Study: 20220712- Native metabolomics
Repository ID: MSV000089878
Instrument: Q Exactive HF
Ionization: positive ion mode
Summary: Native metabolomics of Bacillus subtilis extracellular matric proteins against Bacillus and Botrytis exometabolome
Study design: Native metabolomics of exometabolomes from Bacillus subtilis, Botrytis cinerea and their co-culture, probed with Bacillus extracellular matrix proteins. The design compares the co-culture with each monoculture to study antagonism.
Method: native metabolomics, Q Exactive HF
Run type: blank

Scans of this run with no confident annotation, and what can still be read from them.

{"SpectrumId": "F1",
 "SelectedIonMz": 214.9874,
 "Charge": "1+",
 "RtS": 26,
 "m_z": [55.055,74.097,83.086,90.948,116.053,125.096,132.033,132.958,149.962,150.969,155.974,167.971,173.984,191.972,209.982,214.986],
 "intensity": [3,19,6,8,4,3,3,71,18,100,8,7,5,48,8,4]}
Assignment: Reads as inorganic or metal-containing ion. Estimated probability 0.80.

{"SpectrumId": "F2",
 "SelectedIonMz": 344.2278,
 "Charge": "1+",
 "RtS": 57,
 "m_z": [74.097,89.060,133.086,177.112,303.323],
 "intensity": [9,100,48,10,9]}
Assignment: [M+NH4]+ of C14H30O8, probably heptaethylene glycol, OCCOCCOCCOCCOCCOCCOCCO. Estimated probability 0.87.
Ranked candidates for C14H30O8 [M+NH4]+: 0.87 heptaethylene glycol, OCCOCCOCCOCCOCCOCCOCCO; 0.13 other
Assigned peaks: 89.060 C4H9O2+; 133.086 C6H13O3+; 177.112 C8H17O4+

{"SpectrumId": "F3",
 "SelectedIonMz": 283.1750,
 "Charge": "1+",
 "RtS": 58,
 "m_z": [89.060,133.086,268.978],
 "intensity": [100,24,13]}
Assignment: [M+H]+ of C12H26O7; best candidate, uncertain: Hexaethylene glycol, OCCOCCOCCOCCOCCOCCO. Estimated probability 0.58.
Ranked candidates for C12H26O7 [M+H]+: 0.58 Hexaethylene glycol, OCCOCCOCCOCCOCCOCCO; 0.42 other
Assigned peaks: 89.060 C4H9O2+; 133.086 C6H13O3+
